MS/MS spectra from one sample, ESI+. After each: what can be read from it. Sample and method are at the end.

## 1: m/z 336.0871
99.0439 / 27 (C5H7O2+); 101.0593 / 17; 182.0513 / 25
186.1278 / 40; 260.0559 / 48 (C13H10NO5+); 308.0761 / 23
321.0636 / 76 (C18H11NO5+•); 336.0868 / 100 (C19H14NO5+ (precursor))
Best ion formula, uncertain: C19H14NO5+.

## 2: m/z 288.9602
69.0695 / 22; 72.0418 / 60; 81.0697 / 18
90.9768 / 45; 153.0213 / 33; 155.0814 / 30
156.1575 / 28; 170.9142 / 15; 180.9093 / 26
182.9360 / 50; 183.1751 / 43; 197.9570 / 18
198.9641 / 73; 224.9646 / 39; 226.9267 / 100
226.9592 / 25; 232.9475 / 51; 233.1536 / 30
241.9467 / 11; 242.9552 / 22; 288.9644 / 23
Reads as inorganic or metal-containing ion.

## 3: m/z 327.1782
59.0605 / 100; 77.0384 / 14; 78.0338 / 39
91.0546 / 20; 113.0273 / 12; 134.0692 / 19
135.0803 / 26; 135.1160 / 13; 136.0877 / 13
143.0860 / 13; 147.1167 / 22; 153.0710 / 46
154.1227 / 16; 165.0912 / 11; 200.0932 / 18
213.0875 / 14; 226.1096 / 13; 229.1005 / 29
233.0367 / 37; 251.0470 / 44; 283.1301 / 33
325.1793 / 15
Fragments with one fitting formula: 154.1227 C9H16NO+, 147.1167 C11H15+, 143.0860 C11H11+, 135.0803 C9H11O+, 91.0546 C7H7+, 78.0338 C5H4N+, 77.0384 C6H5+, 59.0605 C2H7N2+.

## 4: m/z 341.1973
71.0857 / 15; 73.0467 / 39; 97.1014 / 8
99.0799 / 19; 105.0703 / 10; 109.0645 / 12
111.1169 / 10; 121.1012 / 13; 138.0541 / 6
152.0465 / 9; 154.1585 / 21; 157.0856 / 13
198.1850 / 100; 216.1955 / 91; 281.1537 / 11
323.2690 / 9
Fragments with one fitting formula: 154.1585 C10H20N+, 121.1012 C9H13+, 111.1169 C8H15+, 109.0645 C7H9O+, 105.0703 C8H9+, 97.1014 C7H13+, 71.0857 C5H11+.

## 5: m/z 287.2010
58.0653 / 32; 67.0543 / 18 (C5H7+); 80.9476 / 15
109.1008 / 34 (C8H13+); 147.1168 / 16 (C11H15+); 161.0595 / 33 (C10H9O2+)
162.1039 / 17 (C11H14O+•); 163.0763 / 20 (C10H11O2+); 165.0915 / 34 (C10H13O2+)
171.0811 / 27 (C12H11O+); 172.1151 / 28; 175.0747 / 28 (C11H11O2+)
189.0917 / 18 (C12H13O2+); 191.1072 / 100 (C12H15O2+); 199.1485 / 17 (C15H19+)
203.1079 / 25; 205.1220 / 59 (C13H17O2+); 217.1217 / 37 (C14H17O2+)
227.1418 / 15; 231.1373 / 33 (C15H19O2+); 269.1896 / 20 (C19H25O+)
287.1998 / 65 (C19H27O2+ (precursor))
Ion C19H27O2+, likely [M+H]+ of C19H26O2; structure open.
Possible structures for C19H26O2 [M+H]+ (probability): CC(C)C1=CC(=O)C2=C(CC3C(C)(C)CCCC23C)C1=O 8% | CC(C)C1=CC2=C(C(=O)C1=O)C1CCCC(C)(C)C1CC2 3% | CC(C)c1cc2c(c(O)c1O)C13CCCC(C)(C)C1C3C2 3% | not listed 86%

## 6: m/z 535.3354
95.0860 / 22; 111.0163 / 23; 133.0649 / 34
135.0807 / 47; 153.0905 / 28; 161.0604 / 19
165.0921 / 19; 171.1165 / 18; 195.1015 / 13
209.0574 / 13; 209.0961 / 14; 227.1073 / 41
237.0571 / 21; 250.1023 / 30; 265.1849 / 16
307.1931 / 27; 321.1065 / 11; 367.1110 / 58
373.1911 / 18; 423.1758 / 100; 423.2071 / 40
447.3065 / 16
Fragments with one fitting formula: 171.1165 C13H15+, 135.0807 C9H11O+, 95.0860 C7H11+.

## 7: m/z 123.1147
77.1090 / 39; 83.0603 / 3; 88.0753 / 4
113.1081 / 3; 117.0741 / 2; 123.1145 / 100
Mass differences fit CH2O2 to 77.1090.

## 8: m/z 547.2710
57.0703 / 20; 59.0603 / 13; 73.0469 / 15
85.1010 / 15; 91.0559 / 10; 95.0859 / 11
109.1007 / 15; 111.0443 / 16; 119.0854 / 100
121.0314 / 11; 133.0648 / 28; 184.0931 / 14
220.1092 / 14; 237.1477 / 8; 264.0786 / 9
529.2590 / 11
Mass differences fit H2O to 529.2590. Fragments with one fitting formula: 119.0854 C9H11+, 111.0443 C6H7O2+, 109.1007 C8H13+, 95.0859 C7H11+, 85.1010 C6H13+, 59.0603 C2H7N2+, 57.0703 C4H9+.

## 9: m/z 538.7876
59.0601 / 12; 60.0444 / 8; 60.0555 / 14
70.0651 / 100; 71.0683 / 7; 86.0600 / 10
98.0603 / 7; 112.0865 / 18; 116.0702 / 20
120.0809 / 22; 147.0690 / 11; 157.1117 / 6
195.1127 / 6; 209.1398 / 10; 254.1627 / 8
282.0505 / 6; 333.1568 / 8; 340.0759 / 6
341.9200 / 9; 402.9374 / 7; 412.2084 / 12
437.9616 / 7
Fragments with one fitting formula: 120.0809 C8H10N+, 116.0702 C5H10NO2+, 112.0865 C5H10N3+, 98.0603 C5H8NO+, 86.0600 C4H8NO+, 70.0651 C4H8N+, 60.0444 C2H6NO+, 59.0601 C2H7N2+.

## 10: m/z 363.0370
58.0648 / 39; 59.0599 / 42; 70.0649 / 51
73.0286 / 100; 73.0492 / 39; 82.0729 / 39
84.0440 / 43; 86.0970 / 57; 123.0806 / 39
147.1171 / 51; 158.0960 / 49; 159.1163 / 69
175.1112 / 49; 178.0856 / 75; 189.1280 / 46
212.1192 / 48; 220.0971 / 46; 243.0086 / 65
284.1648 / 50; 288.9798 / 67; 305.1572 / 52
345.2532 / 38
Fragments with one fitting formula: 159.1163 C12H15+, 158.0960 C11H12N+, 147.1171 C11H15+, 123.0806 C8H11O+, 86.0970 C5H12N+, 84.0440 C4H6NO+, 73.0286 C3H5O2+, 70.0649 C4H8N+, 59.0599 C2H7N2+, 58.0648 C3H8N+.

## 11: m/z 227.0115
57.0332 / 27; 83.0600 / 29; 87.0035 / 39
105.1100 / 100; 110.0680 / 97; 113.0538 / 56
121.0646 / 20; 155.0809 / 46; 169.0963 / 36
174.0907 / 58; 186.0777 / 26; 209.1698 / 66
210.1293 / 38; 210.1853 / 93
Fragments with one fitting formula: 57.0332 C3H5O+.

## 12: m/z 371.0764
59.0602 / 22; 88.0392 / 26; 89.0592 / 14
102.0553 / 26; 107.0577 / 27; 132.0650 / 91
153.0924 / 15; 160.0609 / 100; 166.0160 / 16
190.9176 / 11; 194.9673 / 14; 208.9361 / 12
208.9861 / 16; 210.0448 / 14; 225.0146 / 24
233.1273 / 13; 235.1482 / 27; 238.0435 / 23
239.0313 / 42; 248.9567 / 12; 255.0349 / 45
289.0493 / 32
Fragments with one fitting formula: 132.0650 C5H10NO3+, 102.0553 C4H8NO2+, 89.0592 C4H9O2+, 88.0392 C3H6NO2+, 59.0602 C2H7N2+.

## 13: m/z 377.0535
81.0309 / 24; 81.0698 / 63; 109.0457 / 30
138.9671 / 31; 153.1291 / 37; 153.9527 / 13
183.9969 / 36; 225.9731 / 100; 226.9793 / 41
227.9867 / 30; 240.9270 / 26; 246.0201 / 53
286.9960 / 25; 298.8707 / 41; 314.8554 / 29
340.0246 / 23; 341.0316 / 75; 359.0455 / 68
Mass differences fit 2 H2O to 341.0316. Fragments with one fitting formula: 81.0698 C6H9+.

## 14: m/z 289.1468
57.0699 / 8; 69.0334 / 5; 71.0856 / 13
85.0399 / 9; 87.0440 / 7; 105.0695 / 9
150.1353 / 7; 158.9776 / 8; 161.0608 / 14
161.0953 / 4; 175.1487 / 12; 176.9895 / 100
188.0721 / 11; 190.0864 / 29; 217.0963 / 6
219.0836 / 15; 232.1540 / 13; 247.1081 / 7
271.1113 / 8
Fragments with one fitting formula: 105.0695 C8H9+, 87.0440 C4H7O2+, 85.0399 C3H5N2O+, 71.0856 C5H11+, 69.0334 C4H5O+, 57.0699 C4H9+.

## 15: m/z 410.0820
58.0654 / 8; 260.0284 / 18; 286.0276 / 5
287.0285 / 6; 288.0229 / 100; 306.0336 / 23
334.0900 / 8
Fragments with one fitting formula: 58.0654 C3H8N+. Ranked ion formulas (unconfirmed): C20H16N3O5S+ (score 0.17, explains 94%).

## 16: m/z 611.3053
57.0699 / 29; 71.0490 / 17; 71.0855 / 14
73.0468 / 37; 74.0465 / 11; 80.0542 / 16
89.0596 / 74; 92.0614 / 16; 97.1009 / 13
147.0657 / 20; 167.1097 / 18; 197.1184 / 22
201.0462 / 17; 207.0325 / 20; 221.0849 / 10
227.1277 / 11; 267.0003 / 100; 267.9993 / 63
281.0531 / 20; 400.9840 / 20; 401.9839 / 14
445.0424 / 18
Fragments with one fitting formula: 97.1009 C7H13+, 89.0596 C4H9O2+, 71.0855 C5H11+, 71.0490 C4H7O+, 57.0699 C4H9+.

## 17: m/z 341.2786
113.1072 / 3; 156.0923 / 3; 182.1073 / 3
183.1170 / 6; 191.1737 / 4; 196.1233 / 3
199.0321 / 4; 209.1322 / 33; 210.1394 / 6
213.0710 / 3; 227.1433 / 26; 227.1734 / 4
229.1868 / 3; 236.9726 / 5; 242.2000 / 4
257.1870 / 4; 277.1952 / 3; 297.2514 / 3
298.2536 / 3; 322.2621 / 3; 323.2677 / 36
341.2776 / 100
Mass differences fit H2O to 323.2677. Fragments with one fitting formula: 113.1072 C6H13N2+.

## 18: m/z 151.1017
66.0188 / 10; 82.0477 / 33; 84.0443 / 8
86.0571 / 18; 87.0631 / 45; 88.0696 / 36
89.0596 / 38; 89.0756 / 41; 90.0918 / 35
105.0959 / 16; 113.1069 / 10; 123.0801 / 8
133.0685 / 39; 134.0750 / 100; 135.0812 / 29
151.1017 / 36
Mass differences fit NH3 to 134.0750, CH2O2 to 105.0959. Fragments with one fitting formula: 90.0918 C4H12NO+.

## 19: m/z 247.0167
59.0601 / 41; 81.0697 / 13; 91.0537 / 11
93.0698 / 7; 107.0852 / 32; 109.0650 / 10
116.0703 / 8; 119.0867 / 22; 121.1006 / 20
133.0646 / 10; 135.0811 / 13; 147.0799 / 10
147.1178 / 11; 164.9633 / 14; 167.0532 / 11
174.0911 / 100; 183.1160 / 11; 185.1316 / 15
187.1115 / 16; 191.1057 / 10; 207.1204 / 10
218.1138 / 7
Not annotated.

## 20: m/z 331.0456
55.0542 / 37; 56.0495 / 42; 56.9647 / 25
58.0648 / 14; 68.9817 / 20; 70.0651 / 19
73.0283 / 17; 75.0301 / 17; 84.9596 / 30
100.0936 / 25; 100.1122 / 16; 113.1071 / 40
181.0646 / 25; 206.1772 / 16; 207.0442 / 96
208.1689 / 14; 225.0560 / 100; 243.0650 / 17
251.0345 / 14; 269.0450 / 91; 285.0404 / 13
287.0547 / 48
Mass differences fit CO2 to 287.0547, CH2O2 to 285.0404. Fragments with one fitting formula: 113.1071 C6H13N2+, 100.1122 C6H14N+, 73.0283 C3H5O2+, 70.0651 C4H8N+, 58.0648 C3H8N+, 56.0495 C3H6N+, 55.0542 C4H7+. Ranked ion formulas (unconfirmed): C13H13N2NaO5P+ (score 0.32, explains 72%).

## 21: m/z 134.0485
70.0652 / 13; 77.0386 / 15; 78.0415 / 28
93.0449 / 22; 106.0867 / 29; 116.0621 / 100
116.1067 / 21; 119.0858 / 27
Fragments with one fitting formula: 93.0449 C5H5N2+, 77.0386 C6H5+, 70.0652 C4H8N+.

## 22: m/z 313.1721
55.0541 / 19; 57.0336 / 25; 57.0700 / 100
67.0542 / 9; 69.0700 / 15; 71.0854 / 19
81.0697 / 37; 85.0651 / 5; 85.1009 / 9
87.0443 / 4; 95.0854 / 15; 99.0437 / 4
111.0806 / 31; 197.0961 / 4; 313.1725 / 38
Fragments with one fitting formula: 111.0806 C7H11O+, 95.0854 C7H11+, 85.1009 C6H13+, 81.0697 C6H9+, 71.0854 C5H11+, 69.0700 C5H9+, 67.0542 C5H7+, 57.0700 C4H9+, 57.0336 C3H5O+, 55.0541 C4H7+.
